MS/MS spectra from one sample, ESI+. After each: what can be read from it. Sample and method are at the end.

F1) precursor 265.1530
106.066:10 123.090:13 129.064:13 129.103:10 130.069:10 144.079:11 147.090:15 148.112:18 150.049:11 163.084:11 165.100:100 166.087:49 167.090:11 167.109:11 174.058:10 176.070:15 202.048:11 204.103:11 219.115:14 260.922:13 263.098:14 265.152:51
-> Ion formula probably C14H21N2O3+. A better scan would help confirm this. Some main peaks are unassigned, so the spectrum may be mixed. Observed at 0.9 min.

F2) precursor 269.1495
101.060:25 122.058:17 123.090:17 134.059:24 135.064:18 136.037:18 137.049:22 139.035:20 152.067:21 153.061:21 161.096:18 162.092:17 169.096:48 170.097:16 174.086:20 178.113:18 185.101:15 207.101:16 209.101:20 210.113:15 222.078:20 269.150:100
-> Tentative formulas, best first: C13H21N2O4+ (46% of fragment height). Observed at 0.7 min.

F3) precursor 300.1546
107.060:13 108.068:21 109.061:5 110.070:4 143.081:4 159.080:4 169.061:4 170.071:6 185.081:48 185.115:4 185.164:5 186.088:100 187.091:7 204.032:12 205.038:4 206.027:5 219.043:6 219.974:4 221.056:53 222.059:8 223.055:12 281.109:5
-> Ion formula probably C13H22N3O5+. Another ion of the same compound would help confirm this. Observed at 0.8 min.

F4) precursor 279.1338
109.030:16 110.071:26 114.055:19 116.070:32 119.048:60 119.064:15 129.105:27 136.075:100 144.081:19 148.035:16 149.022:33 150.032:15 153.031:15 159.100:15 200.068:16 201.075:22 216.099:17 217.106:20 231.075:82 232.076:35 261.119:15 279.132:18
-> C14H19N2O4+; most likely C14H18N2O4 as [M+H]+. No structure assigned. Class: Carboxylic acids and derivatives. A better scan would help confirm this. Observed at 0.8 min.

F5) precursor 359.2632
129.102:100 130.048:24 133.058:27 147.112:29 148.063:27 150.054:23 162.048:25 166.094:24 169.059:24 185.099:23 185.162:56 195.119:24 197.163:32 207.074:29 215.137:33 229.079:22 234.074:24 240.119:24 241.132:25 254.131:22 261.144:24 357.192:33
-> Ion formula probably C17H35N4O4+. A better scan would help confirm this. Observed at 0.8 min.

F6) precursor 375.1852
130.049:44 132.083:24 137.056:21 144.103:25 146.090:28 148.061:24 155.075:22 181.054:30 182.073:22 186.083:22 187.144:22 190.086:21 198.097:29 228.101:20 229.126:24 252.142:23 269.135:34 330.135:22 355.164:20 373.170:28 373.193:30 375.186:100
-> Precursor loses C6H10O4 to 229.126. C15H27N4O7+; most likely C15H26N4O7 as [M+H]+. No structure assigned. A better scan would help confirm this. Observed at 0.8 min.
Ranked candidates for C15H26N4O7 [M+H]+: 0.11 Asn-Glu-Leu, CC(C)CC(NC(=O)C(CCC(=O)O)NC(=O)C(N)CC(N)=O)C(=O)O; 0.07 Asn-Glu-Ile, CCC(C)C(NC(=O)C(CCC(=O)O)NC(=O)C(N)CC(N)=O)C(=O)O; 0.82 something else

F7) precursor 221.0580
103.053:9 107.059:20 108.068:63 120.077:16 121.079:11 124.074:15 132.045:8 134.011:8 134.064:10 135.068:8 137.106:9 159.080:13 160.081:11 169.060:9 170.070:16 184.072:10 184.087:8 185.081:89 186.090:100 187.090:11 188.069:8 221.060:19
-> Precursor loses HCl to 185.081. C10H10ClN4+; most likely C10H9ClN4 as [M+H]+. No structure assigned. A better scan would help confirm this. Observed at 0.7 min.
Ranked candidates for C10H9ClN4 [M+H]+: 0.23 4-N-(6-chloropyridazin-3-yl)benzene-1,4-diamine, Nc1ccc(Nc2ccc(Cl)nn2)cc1; 0.03 4-N-(5-chloropyrimidin-2-yl)benzene-1,4-diamine, Nc1ccc(Nc2ncc(Cl)cn2)cc1; 0.03 Nc1ccc(Nc2nccc(Cl)n2)cc1 (in silico); 0.71 something else

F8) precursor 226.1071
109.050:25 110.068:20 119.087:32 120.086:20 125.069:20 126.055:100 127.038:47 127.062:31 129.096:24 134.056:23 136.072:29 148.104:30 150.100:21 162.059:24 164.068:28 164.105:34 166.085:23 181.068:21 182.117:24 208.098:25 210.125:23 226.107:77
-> Precursor loses CO2 to 182.117, C2H4O2 to 166.085. C11H16NO4+; most likely C11H15NO4 as [M+H]+. No structure assigned. Observed at 0.6 min.

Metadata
Listed for the study as a whole: Homo sapiens, Rattus norvegicus
Mass spectrometer: maXis
Preparation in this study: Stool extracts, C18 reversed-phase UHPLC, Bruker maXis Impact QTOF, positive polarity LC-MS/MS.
Material: stool
Method: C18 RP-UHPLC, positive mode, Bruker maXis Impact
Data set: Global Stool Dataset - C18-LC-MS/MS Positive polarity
